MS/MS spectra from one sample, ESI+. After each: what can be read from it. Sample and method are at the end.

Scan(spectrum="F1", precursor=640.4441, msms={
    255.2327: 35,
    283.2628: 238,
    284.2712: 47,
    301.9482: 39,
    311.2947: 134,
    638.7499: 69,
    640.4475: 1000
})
Ranked ion formulas (unconfirmed): C35H62NO9+ 0.23. Retention 9.9 min.

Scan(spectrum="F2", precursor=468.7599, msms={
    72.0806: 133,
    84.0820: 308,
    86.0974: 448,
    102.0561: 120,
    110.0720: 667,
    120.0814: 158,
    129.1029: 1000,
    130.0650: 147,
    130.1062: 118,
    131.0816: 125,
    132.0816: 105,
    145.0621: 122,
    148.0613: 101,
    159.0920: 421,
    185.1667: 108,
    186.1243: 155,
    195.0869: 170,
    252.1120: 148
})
Small ions: 132.0816 C9H10N+, 120.0814 C8H10N+, 102.0561 C4H8NO2+, 86.0974 C5H12N+, 84.0820 C5H10N+, 72.0806 C4H10N+. Often a marker: 120.0814 (phenylalanine immonium), 86.0974 (leucine or isoleucine immonium), 84.0820 (lysine or pipecolate immonium); isomers are possible. Retention 3.0 min.

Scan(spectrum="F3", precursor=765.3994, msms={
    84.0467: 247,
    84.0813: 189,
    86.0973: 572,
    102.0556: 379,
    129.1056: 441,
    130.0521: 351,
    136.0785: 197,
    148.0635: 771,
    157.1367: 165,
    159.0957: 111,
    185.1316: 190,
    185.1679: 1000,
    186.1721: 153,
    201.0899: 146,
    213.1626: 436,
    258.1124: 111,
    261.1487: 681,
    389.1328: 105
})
Small ions: 102.0556 C4H8NO2+, 86.0973 C5H12N+, 84.0813 C5H10N+. Often a marker: 86.0973 (leucine or isoleucine immonium), 84.0813 (lysine or pipecolate immonium); isomers are possible. Retention 3.3 min.

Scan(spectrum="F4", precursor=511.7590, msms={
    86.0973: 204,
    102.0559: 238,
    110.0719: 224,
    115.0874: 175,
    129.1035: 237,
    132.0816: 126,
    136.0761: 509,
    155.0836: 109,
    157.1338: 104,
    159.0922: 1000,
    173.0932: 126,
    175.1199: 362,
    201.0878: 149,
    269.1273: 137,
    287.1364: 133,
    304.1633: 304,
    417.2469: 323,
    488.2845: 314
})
Small ions: 132.0816 C9H10N+, 115.0874 C5H11N2O+, 102.0559 C4H8NO2+, 86.0973 C5H12N+. Often a marker: 86.0973 (leucine or isoleucine immonium); isomers are possible. Retention 3.1 min.

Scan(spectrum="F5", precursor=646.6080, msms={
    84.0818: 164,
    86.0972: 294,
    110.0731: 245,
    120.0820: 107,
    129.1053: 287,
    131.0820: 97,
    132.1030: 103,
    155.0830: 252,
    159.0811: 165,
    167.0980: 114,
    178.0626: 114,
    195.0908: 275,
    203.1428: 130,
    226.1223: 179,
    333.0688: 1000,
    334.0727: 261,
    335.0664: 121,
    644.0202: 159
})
Small ions: 120.0820 C8H10N+, 86.0972 C5H12N+, 84.0818 C5H10N+. Often a marker: 86.0972 (leucine or isoleucine immonium), 84.0818 (lysine or pipecolate immonium); isomers are possible. Retention 3.9 min.

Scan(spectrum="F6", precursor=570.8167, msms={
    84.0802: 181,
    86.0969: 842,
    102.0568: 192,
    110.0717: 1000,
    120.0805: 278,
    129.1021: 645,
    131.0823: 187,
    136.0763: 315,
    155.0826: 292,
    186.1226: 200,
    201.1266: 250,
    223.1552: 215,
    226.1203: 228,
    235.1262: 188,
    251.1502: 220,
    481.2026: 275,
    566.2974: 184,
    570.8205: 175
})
Small ions: 102.0568 C4H8NO2+, 86.0969 C5H12N+, 84.0802 C5H10N+. Often a marker: 86.0969 (leucine or isoleucine immonium), 84.0802 (lysine or pipecolate immonium); isomers are possible. Retention 3.6 min.

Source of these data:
Source: Mus musculus
Mass spectrometer: impact
Study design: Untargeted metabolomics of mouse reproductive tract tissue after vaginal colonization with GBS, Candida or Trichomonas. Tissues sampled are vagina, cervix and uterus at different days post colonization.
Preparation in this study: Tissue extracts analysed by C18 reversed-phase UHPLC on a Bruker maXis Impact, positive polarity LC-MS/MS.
Sample: material: cervix; treatment: Trichomonas colonization; method: C18 RP-UHPLC positive maXis Impact
Accession: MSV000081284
